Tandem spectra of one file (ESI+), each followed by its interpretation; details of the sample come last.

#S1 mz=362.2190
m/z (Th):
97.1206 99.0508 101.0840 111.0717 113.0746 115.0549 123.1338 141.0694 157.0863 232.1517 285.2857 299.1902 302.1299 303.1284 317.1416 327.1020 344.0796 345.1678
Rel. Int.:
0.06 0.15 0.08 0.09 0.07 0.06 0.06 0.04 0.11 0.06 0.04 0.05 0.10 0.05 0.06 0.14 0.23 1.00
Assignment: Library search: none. No confident formula. By mass alone: 157.0863 C8H13O3+, 115.0549 C9H7+. tR 48 s.

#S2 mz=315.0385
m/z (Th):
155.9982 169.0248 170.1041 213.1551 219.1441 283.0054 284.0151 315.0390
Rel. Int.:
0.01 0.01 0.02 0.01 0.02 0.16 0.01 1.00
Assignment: Tentative composition C7H18NaO8P2+. A better scan would help confirm this. tR 158 s.

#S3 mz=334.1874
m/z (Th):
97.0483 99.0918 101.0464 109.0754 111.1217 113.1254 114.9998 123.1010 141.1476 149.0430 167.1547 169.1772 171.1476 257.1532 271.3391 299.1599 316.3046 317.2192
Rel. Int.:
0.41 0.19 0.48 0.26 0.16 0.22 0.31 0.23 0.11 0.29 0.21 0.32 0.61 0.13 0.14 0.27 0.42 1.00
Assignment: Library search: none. No confident formula. By mass alone: 167.1547 C10H19N2+, 99.0918 C5H11N2+. tR 4 s.

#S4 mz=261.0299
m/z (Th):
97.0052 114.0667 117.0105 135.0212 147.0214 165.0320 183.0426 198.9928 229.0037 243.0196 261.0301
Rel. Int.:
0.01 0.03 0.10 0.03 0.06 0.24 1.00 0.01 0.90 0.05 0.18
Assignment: Likely metal adduct ion. Estimated probability 0.72. tR 137 s.

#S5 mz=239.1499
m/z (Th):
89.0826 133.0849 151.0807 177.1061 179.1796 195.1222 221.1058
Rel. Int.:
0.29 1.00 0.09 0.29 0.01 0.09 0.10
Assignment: Composition C10H23O6+; not identified further. A better scan would help confirm this. tR 145 s.

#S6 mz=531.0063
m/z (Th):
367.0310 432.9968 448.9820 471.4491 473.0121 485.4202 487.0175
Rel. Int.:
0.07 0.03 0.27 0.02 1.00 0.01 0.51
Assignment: Likely inorganic or metal-containing ion. A better scan would help confirm this. Estimated probability 0.78. tR 156 s.

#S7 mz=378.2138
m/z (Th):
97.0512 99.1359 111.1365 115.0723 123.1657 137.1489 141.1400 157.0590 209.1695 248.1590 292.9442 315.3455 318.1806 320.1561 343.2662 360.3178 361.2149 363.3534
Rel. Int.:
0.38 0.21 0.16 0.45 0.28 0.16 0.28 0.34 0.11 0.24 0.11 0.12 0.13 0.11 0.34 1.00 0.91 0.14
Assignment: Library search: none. No confident formula. By mass alone: 97.0512 C3H5N4+. tR 66 s.

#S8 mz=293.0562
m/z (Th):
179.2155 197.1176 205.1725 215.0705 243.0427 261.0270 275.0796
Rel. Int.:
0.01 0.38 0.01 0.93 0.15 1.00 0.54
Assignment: Tentative composition C7H19O8P2+. Another ion of the same compound would help confirm this. Much of the strong signal is not assigned to this ion. tR 147 s.

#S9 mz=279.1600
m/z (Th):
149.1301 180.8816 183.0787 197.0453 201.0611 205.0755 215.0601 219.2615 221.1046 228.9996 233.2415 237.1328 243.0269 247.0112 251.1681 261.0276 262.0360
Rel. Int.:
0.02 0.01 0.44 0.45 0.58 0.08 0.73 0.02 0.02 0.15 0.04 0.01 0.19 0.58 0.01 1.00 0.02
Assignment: Composition C16H23O4+; not identified further. A better scan would help confirm this. Much of the strong signal is not assigned to this ion. tR 132 s.

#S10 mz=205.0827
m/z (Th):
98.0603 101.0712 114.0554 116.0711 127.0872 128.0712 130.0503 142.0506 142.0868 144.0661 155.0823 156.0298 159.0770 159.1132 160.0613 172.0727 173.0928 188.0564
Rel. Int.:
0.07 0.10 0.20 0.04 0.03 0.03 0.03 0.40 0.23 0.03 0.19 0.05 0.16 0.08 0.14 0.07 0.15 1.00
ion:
[C5H8NO+] [C4H9N2O+] [C5H8NO2+ (loss of C2H5NO3)] - - - - [C6H8NO3+ (loss of CH5NO2)] - - - [C6H6NO4+ (loss of CH7NO)] [C6H11N2O3+ (loss of CH2O2)] - [C6H10NO4+ (loss of CH3NO)] - - [C7H10NO5+ (loss of NH3)]
Assignment: Ion C7H13N2O5+, likely [M+H]+ of C7H12N2O5; structure open. Class: Carboxylic acids and derivatives. Estimated probability 0.73. tR 134 s.

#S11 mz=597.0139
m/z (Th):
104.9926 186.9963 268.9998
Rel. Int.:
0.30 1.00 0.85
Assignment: Probably not a sample metabolite as such: salt cluster ion, C14H21O14Na8+. Estimated probability 0.94. tR 151 s.

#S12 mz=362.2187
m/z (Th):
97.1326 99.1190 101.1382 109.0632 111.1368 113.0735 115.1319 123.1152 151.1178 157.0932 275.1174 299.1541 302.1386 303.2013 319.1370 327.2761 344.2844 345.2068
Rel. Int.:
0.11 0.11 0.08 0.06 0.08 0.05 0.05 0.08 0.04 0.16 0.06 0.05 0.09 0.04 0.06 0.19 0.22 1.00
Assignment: Composition C17H32NO7+; not identified further. A better scan would help confirm this. Much of the strong signal is not assigned to this ion. tR 74 s.

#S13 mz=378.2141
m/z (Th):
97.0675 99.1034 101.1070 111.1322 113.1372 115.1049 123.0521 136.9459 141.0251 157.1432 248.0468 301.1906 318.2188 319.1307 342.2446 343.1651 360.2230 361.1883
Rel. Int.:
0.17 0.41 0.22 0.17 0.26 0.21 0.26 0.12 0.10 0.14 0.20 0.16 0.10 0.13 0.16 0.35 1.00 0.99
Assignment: Tentative composition C17H32NO8+. A better scan would help confirm this. tR 104 s.

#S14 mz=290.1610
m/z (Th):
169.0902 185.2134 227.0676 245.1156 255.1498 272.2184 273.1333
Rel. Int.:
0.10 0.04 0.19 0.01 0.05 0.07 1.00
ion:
- - - - - - [C13H21O6+ (loss of NH3)]
Assignment: Tentative composition C13H24NO6+. A better scan would help confirm this. Estimated probability 0.84. tR 82 s.

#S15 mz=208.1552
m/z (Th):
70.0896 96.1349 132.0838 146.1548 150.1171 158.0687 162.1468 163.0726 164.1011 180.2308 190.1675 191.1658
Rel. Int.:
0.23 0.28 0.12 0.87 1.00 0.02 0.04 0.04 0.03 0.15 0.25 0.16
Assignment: Composition C9H22NO4+; not identified further. A better scan would help confirm this. tR 144 s.

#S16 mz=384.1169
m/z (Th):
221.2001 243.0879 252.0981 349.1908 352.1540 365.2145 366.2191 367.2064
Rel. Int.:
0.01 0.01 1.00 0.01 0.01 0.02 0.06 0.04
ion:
- - [C11H14N3O4+] - - - - -
Assignment: Likely S-N6-succinyladenosine, O=C(O)CC(Nc1ncnc2c1ncn2C1OC(CO)C(O)C1O)C(=O)O (C14H17N5O8, [M+H]+). A better scan would help confirm this. Estimated probability 0.77. tR 133 s.
Chance of each structure for C14H17N5O8 [M+H]+: S-N6-succinyladenosine, O=C(O)CC(Nc1ncnc2c1ncn2C1OC(CO)C(O)C1O)C(=O)O, p=0.77; something else, p=0.23

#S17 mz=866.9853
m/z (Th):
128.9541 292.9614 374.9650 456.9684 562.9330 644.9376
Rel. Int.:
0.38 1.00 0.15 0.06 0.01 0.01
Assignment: Probably not a sample metabolite as such: salt cluster ion, C16H26N2O23Na11+. Estimated probability 0.75. tR 166 s.

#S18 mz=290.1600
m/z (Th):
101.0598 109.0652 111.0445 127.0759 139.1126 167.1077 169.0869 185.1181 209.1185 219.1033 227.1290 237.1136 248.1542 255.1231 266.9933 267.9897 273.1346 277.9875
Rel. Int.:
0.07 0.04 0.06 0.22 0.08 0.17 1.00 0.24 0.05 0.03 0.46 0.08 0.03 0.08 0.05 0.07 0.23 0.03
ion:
[C5H9O2+] - [C6H7O2+] [C7H11O2+] [C9H15O+] [C10H15O2+] [C9H13O3+] [C10H17O3+] - - [C12H19O4+ (loss of CH5NO2)] - - [C13H19O5+ (loss of H2O + NH3)] - - [C13H21O6+ (loss of NH3)] -
Assignment: Ion C13H24NO6+, likely [M+NH4]+ of C13H20O6; structure open. Estimated probability 0.90. tR 35 s.
Chance of each structure for C13H20O6 [M+NH4]+: 6,8-dioxotridecanedioic acid, O=C(O)CCCCC(=O)CC(=O)CCCCC(=O)O, p=0.05; CCC1CC(=O)OC(C)CC(=O)OC(C)CC(=O)O1, p=0.03; CC(C)(CC(=O)CC(=O)CC(C)(C)C(=O)O)C(=O)O (in silico), p=0.03; something else, p=0.89

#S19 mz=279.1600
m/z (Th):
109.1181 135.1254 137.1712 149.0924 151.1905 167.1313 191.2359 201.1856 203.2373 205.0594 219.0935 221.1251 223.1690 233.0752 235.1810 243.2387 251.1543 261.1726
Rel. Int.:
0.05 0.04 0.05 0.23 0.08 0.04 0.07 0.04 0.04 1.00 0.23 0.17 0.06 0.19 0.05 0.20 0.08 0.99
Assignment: Composition C16H23O4+; not identified further. A better scan would help confirm this. Much of the strong signal is not assigned to this ion. tR 94 s.

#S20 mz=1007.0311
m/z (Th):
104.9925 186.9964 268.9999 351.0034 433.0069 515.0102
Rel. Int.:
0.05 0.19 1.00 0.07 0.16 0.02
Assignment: Probably not a sample metabolite as such: salt cluster ion, C24H36O24Na13+. Estimated probability 0.54. tR 153 s.

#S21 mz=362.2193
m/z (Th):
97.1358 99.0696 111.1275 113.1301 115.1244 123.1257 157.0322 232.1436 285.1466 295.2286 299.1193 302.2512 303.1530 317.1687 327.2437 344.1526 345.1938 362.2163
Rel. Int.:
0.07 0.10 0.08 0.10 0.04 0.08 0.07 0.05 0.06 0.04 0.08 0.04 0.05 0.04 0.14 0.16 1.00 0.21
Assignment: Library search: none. No confident formula. tR 13 s.

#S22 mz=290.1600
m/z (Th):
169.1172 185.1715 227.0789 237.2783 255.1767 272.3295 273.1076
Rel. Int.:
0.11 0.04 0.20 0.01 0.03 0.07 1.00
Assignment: Composition C13H24NO6+; not identified further. A better scan would help confirm this. Much of the strong signal is not assigned to this ion. tR 10 s.

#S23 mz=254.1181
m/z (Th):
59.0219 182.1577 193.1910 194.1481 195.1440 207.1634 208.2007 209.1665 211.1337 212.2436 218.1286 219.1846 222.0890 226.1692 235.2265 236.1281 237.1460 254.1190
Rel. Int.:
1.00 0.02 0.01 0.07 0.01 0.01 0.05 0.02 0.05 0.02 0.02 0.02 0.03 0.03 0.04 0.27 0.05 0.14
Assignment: Tentative composition C16H16NO2+. A better scan would help confirm this. Much of the strong signal is not assigned to this ion. tR 136 s.

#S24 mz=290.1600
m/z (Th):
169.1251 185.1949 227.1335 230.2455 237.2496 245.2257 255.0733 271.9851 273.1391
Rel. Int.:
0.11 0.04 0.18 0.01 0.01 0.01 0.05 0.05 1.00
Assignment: Composition C13H24NO6+; not identified further. A better scan would help confirm this. Much of the strong signal is not assigned to this ion. tR 113 s.

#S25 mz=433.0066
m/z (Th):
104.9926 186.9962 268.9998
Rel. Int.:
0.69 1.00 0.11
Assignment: Probably not a sample metabolite as such: salt cluster ion, C10H15O10Na6+. Estimated probability 0.87. tR 159 s.

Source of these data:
Species: Homo sapiens
Acquired on: LTQ Velos ETD
Material: cerebrospinal fluid
Clinical group: reference population (no known metabolic disease)
Method: lipidomics LC-MS/MS positive mode
Dataset: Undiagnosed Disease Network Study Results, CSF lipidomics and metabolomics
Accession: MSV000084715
